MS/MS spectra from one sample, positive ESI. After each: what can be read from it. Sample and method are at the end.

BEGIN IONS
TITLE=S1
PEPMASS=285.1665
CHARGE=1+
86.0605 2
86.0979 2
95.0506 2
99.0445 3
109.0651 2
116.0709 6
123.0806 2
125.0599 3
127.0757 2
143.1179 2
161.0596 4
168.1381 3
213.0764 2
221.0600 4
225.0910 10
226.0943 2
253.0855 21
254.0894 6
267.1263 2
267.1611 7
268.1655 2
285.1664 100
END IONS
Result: No confident formula. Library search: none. Observed at 100 s.

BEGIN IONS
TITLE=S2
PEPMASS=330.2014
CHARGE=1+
85.0402 26 C3H5N2O+
86.0969 8 C5H12N+
95.0859 4 C7H11+
113.0712 5 C5H9N2O+
116.0708 41 C5H10NO2+
137.0708 19 C7H9N2O+
149.0596 5 C9H9O2+
154.1225 9 C9H16NO+
155.1066 10 C9H15O2+
159.0764 6 C6H11N2O3+
182.0924 22 C8H12N3O2+
185.0806 9 C9H13O4+
197.0805 7 C10H13O4+
197.1286 10 C10H17N2O2+
200.1028 100 C8H14N3O3+
201.1067 11
215.1390 25 C10H19N2O3+
249.1595 5 C14H21N2O2+ (CH7NO3 lost)
312.1909 15 C15H26N3O4+ (H2O lost)
330.2017 72 C15H28N3O5+ precursor
END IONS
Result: Best ion formula, uncertain: C15H28N3O5+. A better scan would help confirm this. Observed at 111 s.

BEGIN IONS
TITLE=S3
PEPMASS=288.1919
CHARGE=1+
113.0711 14 C5H9N2O+
123.0442 100 C7H7O2+
124.0468 6
130.0499 9 C5H8NO3+
135.0440 10 C8H7O2+
139.0389 28 C7H7O3+
140.1069 7 C8H14NO+
151.0390 9 C8H7O3+
163.0388 24
176.0551 5
182.1539 5 C11H20NO+
205.0495 5
225.1596 33 C12H21N2O2+ (CH5NO2 lost)
226.1628 6
253.1543 7 C13H21N2O3+ (H2O + NH3 lost)
271.1649 39 C13H23N2O4+ (NH3 lost)
272.1688 7
END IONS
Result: Likely formula C13H25N3O4 ([M+H]+, ion C13H26N3O4+). Likely class: Carboxylic acids and derivatives. Observed at 100 s.
Ranked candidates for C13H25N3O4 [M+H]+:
  Citrulline-C7:0, CCCCCCC(=O)NC(CCCNC(N)=O)C(=O)O (in silico) (10%)
  none of these (90%)

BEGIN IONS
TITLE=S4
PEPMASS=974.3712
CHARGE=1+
115.0391 5 C5H7O3+
153.0544 10 C8H9O3+
185.0807 100 C9H13O4+
186.0840 10
194.0573 4
197.0807 5 C10H13O4+
209.0806 13 C11H13O4+
227.0911 9 C11H15O5+
263.0910 4 C14H15O5+
281.1016 11 C14H17O6+
347.1331 5 C15H23O9+
498.1489 5 C36H20NO2+
END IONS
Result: Best ion formula, uncertain: C40H64NO26+. Observed at 108 s.

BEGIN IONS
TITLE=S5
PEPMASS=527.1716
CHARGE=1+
140.0681 5
185.0420 4 C6H10NaO5+
211.0754 9 C14H11O2+
212.0785 3
220.0703 8 C10H13NaO4+•
221.0779 5 C10H14NaO4+
253.0851 2
267.0831 2 C11H16NaO6+
267.1209 3 C12H20NaO5+
275.1103 2 C10H20NaO7+
283.0184 2
283.1506 5 C13H24NaO5+
311.1275 4 C19H19O4+
312.1371 2 C19H20O4+•
329.0842 11 C12H18NaO9+
330.0938 2
383.1302 5 C16H24NaO9+
425.1517 2
465.1742 12 C21H30NaO10+ (CH2O3 lost)
466.1770 4
467.1512 6 C20H28NaO11+ (C2H4O2 lost)
527.1730 100 C22H32NaO13+ precursor
END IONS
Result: Best ion formula, uncertain: C22H32NaO13+. A better scan would help confirm this. Observed at 121 s.

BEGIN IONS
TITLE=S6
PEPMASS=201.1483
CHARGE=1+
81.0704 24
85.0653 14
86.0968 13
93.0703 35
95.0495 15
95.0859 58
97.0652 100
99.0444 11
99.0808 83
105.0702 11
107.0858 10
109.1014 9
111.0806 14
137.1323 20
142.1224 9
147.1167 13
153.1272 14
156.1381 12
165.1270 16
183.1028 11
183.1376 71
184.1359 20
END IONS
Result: Losses from the precursor: H2O to 183.1376, 2 H2O to 165.1270, 3 H2O to 147.1167, CH2O2 + H2O to 137.1323. Fragments with one fitting formula: 137.1323 C10H17+, 111.0806 C7H11O+, 109.1014 C8H13+, 99.0808 C6H11O+, 99.0444 C5H7O2+, 97.0652 C6H9O+, 95.0859 C7H11+, 85.0653 C5H9O+, 81.0704 C6H9+. No confident formula. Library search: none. Observed at 116 s.

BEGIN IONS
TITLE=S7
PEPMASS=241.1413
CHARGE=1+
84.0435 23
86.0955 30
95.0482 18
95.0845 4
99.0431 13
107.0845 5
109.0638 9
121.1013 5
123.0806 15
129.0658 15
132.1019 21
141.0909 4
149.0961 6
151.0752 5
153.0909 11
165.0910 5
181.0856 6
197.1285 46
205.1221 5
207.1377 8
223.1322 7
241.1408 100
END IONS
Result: Losses from the precursor: H2O to 223.1322. No confident formula. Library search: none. Observed at 112 s.

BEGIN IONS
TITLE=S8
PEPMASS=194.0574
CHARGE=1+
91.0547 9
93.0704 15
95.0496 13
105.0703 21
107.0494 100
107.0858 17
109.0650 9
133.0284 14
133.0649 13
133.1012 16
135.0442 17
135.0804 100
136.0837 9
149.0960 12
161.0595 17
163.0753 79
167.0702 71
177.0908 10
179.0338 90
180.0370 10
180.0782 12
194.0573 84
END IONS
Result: Fragments with one fitting formula: 95.0496 C6H7O+, 91.0547 C7H7+. No confident formula. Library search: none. Observed at 110 s.

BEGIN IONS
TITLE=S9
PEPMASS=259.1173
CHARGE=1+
83.0497 17 C5H7O+
95.0495 13 C6H7O+
95.0859 11 C7H11+
97.0652 11 C6H9O+
99.0445 10 C5H7O2+
100.0397 45
101.0600 36 C5H9O2+
111.0443 63 C6H7O2+
111.0807 19 C7H11O+
118.0501 15
123.0805 18
129.0546 39 C6H9O3+
139.0754 11 C8H11O2+
146.0447 100
147.0651 12 C6H11O4+
198.1484 11
203.0912 48 C9H15O5+ (C3H4O lost)
205.1219 12
214.1437 20
216.1615 15
223.1326 12
259.1176 65 C12H19O6+ precursor
END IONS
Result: Likely formula C12H18O6 ([M+H]+, ion C12H19O6+). Observed at 118 s.
Ranked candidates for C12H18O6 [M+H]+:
  bis(oxiran-2-ylmethyl) hexanedioate, O=C(CCCCC(=O)OCC1CO1)OCC1CO1 (35%)
  none of these (65%)

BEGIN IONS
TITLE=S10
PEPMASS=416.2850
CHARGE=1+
86.0969 5
87.0445 5 C4H7O2+
89.0602 100 C4H9O2+
90.0635 5
133.0859 97 C6H13O3+
134.0892 8
177.1121 33 C8H17O4+
221.1379 6 C10H21O5+
283.1751 6 C12H27O7+
327.2007 5 C14H31O8+ (C4H11NO lost)
371.2271 64 C16H35O9+ (C2H7N lost)
372.2305 14
416.2848 17 C18H42NO9+ precursor
END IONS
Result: Likely formula C18H38O9 ([M+NH4]+, ion C18H42NO9+). Likely class: Organooxygen compounds. Observed at 119 s.
Ranked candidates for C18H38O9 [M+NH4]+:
  3,6,9,12,15,18,21,24-octaoxahexacosan-1-ol, CCOCCOCCOCCOCCOCCOCCOCCOCCO (41%)
  none of these (59%)

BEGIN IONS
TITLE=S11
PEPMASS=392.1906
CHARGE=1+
85.0289 4 C4H5O2+
107.0494 11 C7H7O+
135.0804 7 C9H11O+
149.0232 58 C8H5O3+
150.0266 10
163.0751 36 C10H11O2+
164.0788 5
167.0336 6 C8H7O4+
167.0701 68 C9H11O3+
168.0734 7
195.1014 36 C11H15O3+
196.1047 5
213.1118 100 C11H17O4+
214.1152 14
END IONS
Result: [M+NH4]+ of C17H26O9; a weak lead is Dihydrosyringin, COc1cc(CCCO)cc(OC)c1OC1OC(CO)C(O)C(O)C1O or something close to it. Likely class: Organooxygen compounds. Observed at 109 s.
Ranked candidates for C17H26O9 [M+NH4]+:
  Dihydrosyringin, COc1cc(CCCO)cc(OC)c1OC1OC(CO)C(O)C(O)C1O (62%)
  none of these (38%)

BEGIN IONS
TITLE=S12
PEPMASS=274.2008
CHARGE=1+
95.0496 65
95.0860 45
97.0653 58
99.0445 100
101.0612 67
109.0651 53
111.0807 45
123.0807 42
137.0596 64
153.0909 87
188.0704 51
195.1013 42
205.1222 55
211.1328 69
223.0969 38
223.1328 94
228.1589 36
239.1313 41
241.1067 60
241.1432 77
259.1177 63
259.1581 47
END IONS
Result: Best ion formula, uncertain: C14H28NO4+. Observed at 121 s.

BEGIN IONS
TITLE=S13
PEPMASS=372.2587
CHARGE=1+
89.0602 100 C4H9O2+
90.0634 5
133.0859 97 C6H13O3+
134.0893 6
153.0543 4 C8H9O3+
177.1120 30 C8H17O4+
185.0808 7 C9H13O4+
220.0966 4
221.1379 5
239.1488 5 C10H23O6+
283.1755 6 C12H27O7+ (C4H11NO lost)
327.2009 92 C14H31O8+ (C2H7N lost)
328.2042 19
372.2581 15 C16H38NO8+ precursor
END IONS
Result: Likely formula C16H34O8 ([M+NH4]+, ion C16H38NO8+). Likely class: Organooxygen compounds. Observed at 108 s.
Ranked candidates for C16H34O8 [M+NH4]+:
  CCOCCOCCOCCOCCOCCOCCOCCO (30%)
  CCC(O)COCCOCCOCCOCCOCCOCCO (5%)
  none of these (65%)

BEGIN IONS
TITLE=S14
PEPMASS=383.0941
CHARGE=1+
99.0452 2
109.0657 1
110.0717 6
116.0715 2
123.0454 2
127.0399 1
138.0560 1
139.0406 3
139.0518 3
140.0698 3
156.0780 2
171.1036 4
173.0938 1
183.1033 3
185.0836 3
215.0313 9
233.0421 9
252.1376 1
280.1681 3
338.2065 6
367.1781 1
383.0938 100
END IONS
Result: Fragments with one fitting formula: 127.0399 C6H7O3+, 116.0715 C5H10NO2+, 109.0657 C7H9O+. No confident formula. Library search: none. Observed at 99 s.

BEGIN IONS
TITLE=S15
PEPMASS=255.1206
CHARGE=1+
81.0704 4 C6H9+
95.0496 6 C6H7O+
97.0653 4 C6H9O+
99.0444 10 C5H7O2+
107.0860 4 C8H11+
109.0652 9 C7H9O+
111.0810 5 C7H11O+
123.0804 6
125.0599 4 C7H9O2+
135.0821 5
136.0756 8
137.0600 4 C8H9O2+
139.0771 4
165.0901 5
177.0908 4 C11H13O2+ (H7NaO3 lost)
183.0997 9 C8H16NaO3+ (C3H4O2 lost)
193.1216 4
219.1017 4
225.1097 8 C10H18NaO4+ (CH2O lost)
237.1142 7
239.1262 5
255.1198 100 C11H20NaO5+ precursor
END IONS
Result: Best ion formula, uncertain: C11H20NaO5+. Another ion of the same compound would help confirm this. Observed at 102 s.

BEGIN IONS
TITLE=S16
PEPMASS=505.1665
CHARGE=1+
83.0861 5 C6H11+
97.1016 20 C7H13+
107.0858 6 C8H11+
125.0962 35
153.0910 5 C9H13O2+
171.1014 10 C9H15O3+
189.1120 46 C9H17O4+
190.1156 5
245.1381 100 C12H21O5+
246.1416 16
END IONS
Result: A weak lead: LPI 9:1;O2, C18H33O14P, [M+H]+. Observed at 117 s.

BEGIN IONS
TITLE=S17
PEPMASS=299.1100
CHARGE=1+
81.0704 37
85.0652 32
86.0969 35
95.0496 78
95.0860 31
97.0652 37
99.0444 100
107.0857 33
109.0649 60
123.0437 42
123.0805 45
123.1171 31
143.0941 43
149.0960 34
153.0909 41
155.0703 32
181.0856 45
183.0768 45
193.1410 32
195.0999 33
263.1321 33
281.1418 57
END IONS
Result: Fragments with one fitting formula: 109.0649 C7H9O+, 107.0857 C8H11+, 99.0444 C5H7O2+, 97.0652 C6H9O+, 95.0860 C7H11+, 95.0496 C6H7O+, 86.0969 C5H12N+, 85.0652 C5H9O+, 81.0704 C6H9+. No confident formula. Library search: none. Observed at 119 s.

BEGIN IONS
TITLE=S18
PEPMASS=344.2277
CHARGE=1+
89.0602 100 C4H9O2+ from *CCOCCO
90.0634 5
123.0442 11 C7H7O2+
133.0859 72 C6H13O3+ from *CCOCCOCCO
134.0892 6
165.0545 8 C9H9O3+
177.1120 18 C8H17O4+ from *CCOCCOCCOCCO
181.0493 6
182.0529 5
193.0494 19
327.2009 39 C14H31O8+ (NH3 lost)
328.2048 8
END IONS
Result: [M+NH4]+ of C14H30O8, probably heptaethylene glycol, OCCOCCOCCOCCOCCOCCOCCO. Observed at 108 s.
Ranked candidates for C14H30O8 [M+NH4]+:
  heptaethylene glycol, OCCOCCOCCOCCOCCOCCOCCO (80%)
  none of these (20%)

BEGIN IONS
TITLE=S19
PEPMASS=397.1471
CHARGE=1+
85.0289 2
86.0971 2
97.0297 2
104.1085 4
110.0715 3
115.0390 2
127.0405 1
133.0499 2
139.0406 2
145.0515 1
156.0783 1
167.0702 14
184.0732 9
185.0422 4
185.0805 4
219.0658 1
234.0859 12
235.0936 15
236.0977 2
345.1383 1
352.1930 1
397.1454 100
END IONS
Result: Losses from the precursor: C6H10O5 to 235.0936. Fragments with one fitting formula: 115.0390 C5H7O3+, 86.0971 C5H12N+, 85.0289 C4H5O2+. No confident formula. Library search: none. Observed at 106 s.

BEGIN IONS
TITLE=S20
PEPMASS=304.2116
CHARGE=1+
99.0445 38 C5H7O2+
101.0600 38 C5H9O2+
123.0804 19
125.0963 21
130.0498 23
132.0807 18
137.0596 26 C8H9O2+
139.0389 28 C7H7O3+
143.1068 24 C8H15O2+
144.0808 26
149.0961 43 C10H13O+
159.0915 64
170.0599 18
188.0704 76
205.1001 51
205.1247 19
207.1379 100 C13H19O2+ (C2H11NO3 lost)
223.1326 25 C13H19O3+ (C2H11NO2 lost)
225.1486 36 C13H21O3+ (C2H9NO2 lost)
241.1434 18 C13H21O4+ (C2H9NO lost)
243.1588 29 C13H23O4+ (C2H7NO lost)
287.1385 36
END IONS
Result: Best ion formula, uncertain: C15H30NO5+. A better scan would help confirm this. Observed at 120 s.

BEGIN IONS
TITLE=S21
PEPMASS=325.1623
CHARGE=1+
89.0602 2 C4H9O2+
95.0496 1 C6H7O+
97.0653 1 C6H9O+
99.0444 2 C5H7O2+
109.0653 2 C7H9O+
109.1016 1 C8H13+
111.0810 1 C7H11O+
116.0708 8
123.0807 1
125.0961 1
133.0861 1 C6H13O3+
139.0516 1
153.0912 1 C9H13O2+
165.0909 1 C10H13O2+
183.1142 2
267.1209 1 C12H20NaO5+ (C3H6O lost)
280.1654 3
307.1199 1
307.1513 11 C15H24NaO5+ (H2O lost)
308.1546 2
309.1719 2
325.1616 100 C15H26NaO6+ precursor
END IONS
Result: Best ion formula, uncertain: C15H26NaO6+. Observed at 116 s.

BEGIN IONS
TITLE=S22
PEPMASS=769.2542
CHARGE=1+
123.0442 49 C7H7O2+
124.0475 4
139.0389 100 C7H7O3+
140.0422 8
147.0440 13 C9H7O2+
153.0545 5 C8H9O3+
165.0545 23 C9H9O3+
185.0807 39 C9H13O4+
186.0841 4
207.0650 7 C11H11O4+
291.0859 42 C15H15O6+
292.0893 7
END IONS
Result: Best ion formula, uncertain: C35H45O19+. Observed at 107 s.

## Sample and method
Listed for the study as a whole: Homo sapiens, environmental samples
Acquired on: Orbitrap (Q-Exactive)
Study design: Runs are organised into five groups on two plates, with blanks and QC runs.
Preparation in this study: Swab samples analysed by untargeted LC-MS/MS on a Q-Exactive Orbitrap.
Material: swab
MassIVE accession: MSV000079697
